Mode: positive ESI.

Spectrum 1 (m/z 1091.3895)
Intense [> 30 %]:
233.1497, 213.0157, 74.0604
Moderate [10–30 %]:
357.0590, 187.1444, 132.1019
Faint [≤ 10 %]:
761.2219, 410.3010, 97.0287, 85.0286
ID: By mass alone: 97.0287 C5H5O2+, 85.0286 C4H5O2+, 74.0604 C3H8NO+. RT = 50 s

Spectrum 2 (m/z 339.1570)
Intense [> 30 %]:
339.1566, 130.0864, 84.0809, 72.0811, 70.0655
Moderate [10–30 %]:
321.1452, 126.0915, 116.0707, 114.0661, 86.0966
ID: By mass alone: 130.0864 C6H12NO2+, 126.0915 C7H12NO+, 116.0707 C5H10NO2+, 86.0966 C5H12N+, 84.0809 C5H10N+, 72.0811 C4H10N+, 70.0655 C4H8N+. Possible markers: 86.0966 (leucine or isoleucine immonium), 84.0809 (lysine or pipecolate immonium), 70.0655 (proline immonium). RT = 42 s

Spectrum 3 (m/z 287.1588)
Intense [> 30 %]:
147.1127 [C6H15N2O2+], 130.0863 [C6H12NO2+], 84.0809 [C5H10N+]
Moderate [10–30 %]:
240.0983 [C12H16O5+•], 129.1021 [C6H13N2O+], 116.0705 [C5H10NO2+], 105.0335 [C7H5O+], 86.0965 [C5H12N+], 72.0811 [C4H10N+], 70.0654 [C4H8N+]
ID: Ion C13H23N2O5+, likely [M+H]+ of C13H22N2O5; structure open. Likely class: Carboxylic acids and derivatives. Confidence 0.74. RT = 51 s

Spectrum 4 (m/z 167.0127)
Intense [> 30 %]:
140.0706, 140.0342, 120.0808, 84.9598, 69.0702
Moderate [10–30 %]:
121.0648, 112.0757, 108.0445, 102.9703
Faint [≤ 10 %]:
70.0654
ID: Reads as calcium adduct ion (CaC5H7N2O2+). This scan alone may not settle the call. Confidence 0.86. RT = 43 s

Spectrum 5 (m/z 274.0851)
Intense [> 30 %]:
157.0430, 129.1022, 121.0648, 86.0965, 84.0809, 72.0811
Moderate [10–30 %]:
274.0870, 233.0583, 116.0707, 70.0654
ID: Ion formula probably C18H12NO2+. This scan alone may not settle the call. RT = 50 s

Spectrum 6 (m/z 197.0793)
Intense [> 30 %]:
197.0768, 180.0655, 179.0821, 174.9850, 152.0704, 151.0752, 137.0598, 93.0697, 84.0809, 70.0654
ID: Losses from the precursor: CH2O2 to 151.0752. By mass alone: 93.0697 C7H9+. RT = 49 s

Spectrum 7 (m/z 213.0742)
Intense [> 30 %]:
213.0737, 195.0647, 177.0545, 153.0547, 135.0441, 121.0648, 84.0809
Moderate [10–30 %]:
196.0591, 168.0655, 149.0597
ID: Losses from the precursor: H2O to 195.0647. Ranked ion formulas (unconfirmed): C9H10N4NaO+ 0.34. RT = 46 s

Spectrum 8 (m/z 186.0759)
Intense [> 30 %]:
168.0655 [C8H10NO3+], 140.0705 [C7H10NO2+], 121.0648, 69.0702 [C5H9+]
Moderate [10–30 %]:
163.9404, 130.0995, 127.0388 [C6H7O3+], 126.0549 [C6H8NO2+], 84.9598, 55.9349
ID: Ion C8H12NO4+, likely [M+H]+ of C8H11NO4; structure open. Confidence 0.84. RT = 46 s

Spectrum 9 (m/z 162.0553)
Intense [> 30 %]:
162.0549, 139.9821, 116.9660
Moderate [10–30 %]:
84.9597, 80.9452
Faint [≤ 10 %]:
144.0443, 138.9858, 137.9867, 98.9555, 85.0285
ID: Ion formula probably C9H8NO2+. This scan alone may not settle the call. Some main peaks are unassigned, so the spectrum may be mixed. RT = 45 s

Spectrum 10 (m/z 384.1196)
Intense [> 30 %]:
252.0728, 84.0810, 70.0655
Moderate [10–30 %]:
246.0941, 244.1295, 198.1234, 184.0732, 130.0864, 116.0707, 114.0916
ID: By mass alone: 130.0864 C6H12NO2+, 116.0707 C5H10NO2+, 114.0916 C6H12NO+, 84.0810 C5H10N+, 70.0655 C4H8N+. Possible markers: 84.0810 (lysine or pipecolate immonium), 70.0655 (proline immonium). RT = 42 s

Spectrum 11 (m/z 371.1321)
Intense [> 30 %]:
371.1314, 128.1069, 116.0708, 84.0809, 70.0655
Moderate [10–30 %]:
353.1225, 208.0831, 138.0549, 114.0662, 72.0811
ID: Losses from the precursor: H2O to 353.1225. By mass alone: 116.0708 C5H10NO2+, 84.0809 C5H10N+, 72.0811 C4H10N+, 70.0655 C4H8N+. Possible markers: 84.0809 (lysine or pipecolate immonium), 70.0655 (proline immonium). RT = 45 s

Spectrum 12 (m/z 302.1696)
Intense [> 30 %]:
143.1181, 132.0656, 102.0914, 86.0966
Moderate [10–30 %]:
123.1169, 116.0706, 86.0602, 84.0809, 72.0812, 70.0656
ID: By mass alone: 143.1181 C7H15N2O+, 132.0656 C5H10NO3+, 123.1169 C9H15+, 116.0706 C5H10NO2+, 86.0966 C5H12N+, 86.0602 C4H8NO+, 84.0809 C5H10N+, 72.0812 C4H10N+, 70.0656 C4H8N+. Possible markers: 86.0966 (leucine or isoleucine immonium), 84.0809 (lysine or pipecolate immonium). Ranked ion formulas (unconfirmed): C13H24N3O5+ 0.11. RT = 44 s

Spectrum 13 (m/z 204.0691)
Intense [> 30 %]:
204.0689 [C8H14NO3S+ (precursor)], 186.0583 [C8H12NO2S+], 140.0528 [C7H10NS+], 82.0653 [C5H8N+]
Moderate [10–30 %]:
187.0614, 132.0113 [C4H6NO2S+], 86.0060 [C3H4NS+]
Faint [≤ 10 %]:
105.0005 [C3H5O2S+], 86.0965 [C5H12N+], 73.0650 [C4H9O+]
ID: Ion C8H14NO3S+, likely [M+H]+ of C8H13NO3S; structure open. Likely class: Carboxylic acids and derivatives. Confidence 0.83. RT = 46 s

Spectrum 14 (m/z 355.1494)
Intense [> 30 %]:
355.1483 [C16H23N2O7+ (precursor)], 182.0813 [C9H12NO3+], 170.0812 [C8H12NO3+], 164.0708 [C9H10NO2+], 152.0706 [C8H10NO2+], 150.0551 [C8H8NO2+], 122.0712, 116.0708 [C5H10NO2+], 84.0810 [C5H10N+], 70.0654 [C4H8N+]
ID: Ion formula probably C16H23N2O7+. This scan alone may not settle the call. Confidence 0.68. RT = 42 s

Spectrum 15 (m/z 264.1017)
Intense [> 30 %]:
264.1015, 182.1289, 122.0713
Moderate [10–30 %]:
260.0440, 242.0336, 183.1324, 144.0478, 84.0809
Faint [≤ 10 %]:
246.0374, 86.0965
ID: By mass alone: 86.0965 C5H12N+, 84.0809 C5H10N+. RT = 43 s

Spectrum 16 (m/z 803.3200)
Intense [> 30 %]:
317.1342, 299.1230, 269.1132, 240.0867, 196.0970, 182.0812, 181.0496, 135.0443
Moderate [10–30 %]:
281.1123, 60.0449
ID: By mass alone: 60.0449 C2H6NO+. RT = 42 s

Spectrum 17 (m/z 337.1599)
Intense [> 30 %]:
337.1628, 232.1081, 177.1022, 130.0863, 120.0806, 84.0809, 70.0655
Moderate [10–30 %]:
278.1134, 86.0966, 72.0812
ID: By mass alone: 120.0806 C8H10N+, 86.0966 C5H12N+, 84.0809 C5H10N+, 72.0812 C4H10N+, 70.0655 C4H8N+. Possible markers: 120.0806 (phenylalanine immonium), 86.0966 (leucine or isoleucine immonium), 84.0809 (lysine or pipecolate immonium). RT = 47 s

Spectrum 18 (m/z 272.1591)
Intense [> 30 %]:
272.1608 [C12H22N3O4+ (precursor)], 171.0764 [C7H11N2O3+], 128.1067 [C7H14NO+], 116.0707 [C5H10NO2+], 86.0965 [C5H12N+], 84.0809 [C5H10N+], 70.0655 [C4H8N+]
Moderate [10–30 %]:
148.1120 [C10H14N+], 129.1022 [C6H13N2O+], 72.0811 [C4H10N+]
ID: Ion C12H22N3O4+, likely [M+H]+ of C12H21N3O4; structure open. This scan alone may not settle the call. Confidence 0.78. RT = 45 s.
Ranked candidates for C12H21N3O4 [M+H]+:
Val-Gly-Pro, CC(C)C(N)C(=O)NCC(=O)N1CCCC1C(=O)O 6%
Gly-Val-Pro, CC(C)C(NC(=O)CN)C(=O)N1CCCC1C(=O)O 6%
other 88%

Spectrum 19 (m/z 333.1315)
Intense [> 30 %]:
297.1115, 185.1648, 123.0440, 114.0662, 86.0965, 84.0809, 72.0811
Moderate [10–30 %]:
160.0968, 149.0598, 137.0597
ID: Losses from the precursor: 2 H2O to 297.1115. By mass alone: 86.0965 C5H12N+, 84.0809 C5H10N+, 72.0811 C4H10N+. Possible markers: 86.0965 (leucine or isoleucine immonium), 84.0809 (lysine or pipecolate immonium). RT = 48 s

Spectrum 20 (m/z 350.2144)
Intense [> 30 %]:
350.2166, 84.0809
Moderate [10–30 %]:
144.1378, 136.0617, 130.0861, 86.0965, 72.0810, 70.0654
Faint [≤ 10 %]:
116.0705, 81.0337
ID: By mass alone: 116.0705 C5H10NO2+, 86.0965 C5H12N+, 84.0809 C5H10N+, 81.0337 C5H5O+, 72.0810 C4H10N+, 70.0654 C4H8N+. Possible markers: 86.0965 (leucine or isoleucine immonium), 84.0809 (lysine or pipecolate immonium), 70.0654 (proline immonium). Ranked ion formulas (unconfirmed): C20H32NO2S+ 0.14. RT = 51 s

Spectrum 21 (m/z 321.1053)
Intense [> 30 %]:
321.1055 [C13H18N2NaO6+ (precursor)], 261.0843 [C11H14N2NaO4+]
Faint [≤ 10 %]:
262.0876, 156.0771, 136.0756 [C8H10NO+], 116.0707 [C5H10NO2+], 110.0713, 86.0965 [C5H12N+], 84.0809 [C5H10N+], 70.0653 [C4H8N+]
ID: Ion formula probably C13H18N2NaO6+. This ion alone may not settle the call. Confidence 0.87. RT = 50 s

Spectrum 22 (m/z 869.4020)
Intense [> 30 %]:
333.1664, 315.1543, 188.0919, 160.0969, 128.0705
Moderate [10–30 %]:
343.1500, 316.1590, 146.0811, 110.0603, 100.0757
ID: By mass alone: 146.0811 C6H12NO3+, 110.0603 C6H8NO+. RT = 43 s

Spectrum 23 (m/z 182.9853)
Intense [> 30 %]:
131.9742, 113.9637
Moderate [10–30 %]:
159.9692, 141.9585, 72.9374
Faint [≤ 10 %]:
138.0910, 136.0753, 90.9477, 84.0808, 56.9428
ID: Likely inorganic or metal-containing ion. Confidence 0.80. RT = 47 s

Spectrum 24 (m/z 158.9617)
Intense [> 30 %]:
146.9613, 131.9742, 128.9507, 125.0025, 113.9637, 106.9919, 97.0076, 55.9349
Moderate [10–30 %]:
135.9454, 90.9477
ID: Likely inorganic or metal-containing ion. Confidence 0.80. RT = 46 s

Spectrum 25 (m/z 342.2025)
Intense [> 30 %]:
342.2021 [C16H28N3O5+ (precursor)], 110.0713 [C5H8N3+]
Moderate [10–30 %]:
296.1959 [C15H26N3O3+], 156.0772 [C6H10N3O2+], 116.0706 [C5H10NO2+], 95.0606 [C5H7N2+], 86.0966 [C5H12N+], 84.0810 [C5H10N+], 70.0654 [C4H8N+]
Faint [≤ 10 %]:
72.0812 [C4H10N+]
ID: Ion C16H28N3O5+, likely [M+H]+ of C16H27N3O5; structure open. This scan alone may not settle the call. Confidence 0.74. RT = 47 s.
Ranked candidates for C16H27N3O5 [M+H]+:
CCC(C)C(NC(=O)C1CC(O)CN1C(=O)C1CCCN1)C(=O)O (in silico) 6%
CC(C)CC(NC(=O)C1CC(O)CN1C(=O)C1CCCN1)C(=O)O (in silico) 4%
other 90%

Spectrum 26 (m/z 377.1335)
Intense [> 30 %]:
377.1323 [C16H22N2NaO7+ (precursor)], 116.0706 [C5H10NO2+], 86.0965 [C5H12N+], 84.0809 [C5H10N+], 70.0655 [C4H8N+]
Moderate [10–30 %]:
360.1117, 140.0684 [C5H11NNaO2+], 130.0862 [C6H12NO2+], 107.0490 [C7H7O+], 72.0811 [C4H10N+]
ID: Ion formula probably C16H22N2NaO7+. This ion alone may not settle the call. Confidence 0.65. RT = 51 s

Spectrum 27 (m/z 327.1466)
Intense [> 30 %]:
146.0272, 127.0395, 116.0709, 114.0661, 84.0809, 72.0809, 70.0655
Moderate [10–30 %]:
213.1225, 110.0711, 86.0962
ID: By mass alone: 127.0395 C6H7O3+, 116.0709 C5H10NO2+, 110.0711 C5H8N3+, 86.0962 C5H12N+, 84.0809 C5H10N+, 72.0809 C4H10N+, 70.0655 C4H8N+. Possible markers: 110.0711 (histidine immonium), 86.0962 (leucine or isoleucine immonium), 84.0809 (lysine or pipecolate immonium). Ranked ion formulas (unconfirmed): C15H24N2O4P+ 0.23. RT = 44 s

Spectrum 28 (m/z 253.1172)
Intense [> 30 %]:
148.1121 [C10H14N+], 140.0342 [C6H6NO3+], 84.0809 [C5H10N+]
Moderate [10–30 %]:
253.1190 [C12H17N2O4+ (precursor)], 195.1127 [C10H15N2O2+], 149.1160, 104.1070, 86.0965 [C5H12N+], 70.0655 [C4H8N+]
Faint [≤ 10 %]:
82.0653 [C5H8N+]
ID: Ion formula probably C12H17N2O4+. This scan alone may not settle the call. Confidence 0.70. RT = 45 s

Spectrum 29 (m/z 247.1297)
Intense [> 30 %]:
201.1230 [C9H17N2O3+], 132.1018 [C6H14NO2+], 112.0868, 86.0965 [C5H12N+], 70.0655 [C4H8N+]
Moderate [10–30 %]:
231.0679, 116.0703 [C5H10NO2+], 107.0492 [C7H7O+], 84.0809 [C5H10N+], 72.0811 [C4H10N+]
ID: Ion C10H19N2O5+, likely [M+H]+ of C10H18N2O5; structure open. Likely class: Carboxylic acids and derivatives. Confidence 0.90. RT = 50 s.
Ranked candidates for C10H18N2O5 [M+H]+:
Asp-Ile, CCC(C)C(NC(=O)C(N)CC(=O)O)C(=O)O 30%
aspartylleucine, CC(C)CC(NC(=O)C(N)CC(=O)O)C(=O)O 18%
other 52%

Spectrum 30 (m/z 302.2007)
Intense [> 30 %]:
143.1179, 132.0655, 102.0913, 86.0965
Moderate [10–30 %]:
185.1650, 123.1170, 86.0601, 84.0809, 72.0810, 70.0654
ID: By mass alone: 123.1170 C9H15+, 86.0965 C5H12N+, 86.0601 C4H8NO+, 84.0809 C5H10N+, 72.0810 C4H10N+, 70.0654 C4H8N+. Possible markers: 86.0965 (leucine or isoleucine immonium), 84.0809 (lysine or pipecolate immonium). RT = 47 s

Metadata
Organism or sample type: Mus musculus
Instrument: Q Exactive
Study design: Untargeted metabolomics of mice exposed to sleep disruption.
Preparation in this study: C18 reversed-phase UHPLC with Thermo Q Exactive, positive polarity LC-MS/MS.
Strain: C57BL/6N
Treatment: sleep disruption (group not specified)
Method: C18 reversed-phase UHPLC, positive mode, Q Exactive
Data set: ONR MouseStudy
Tags: Sleep disruption
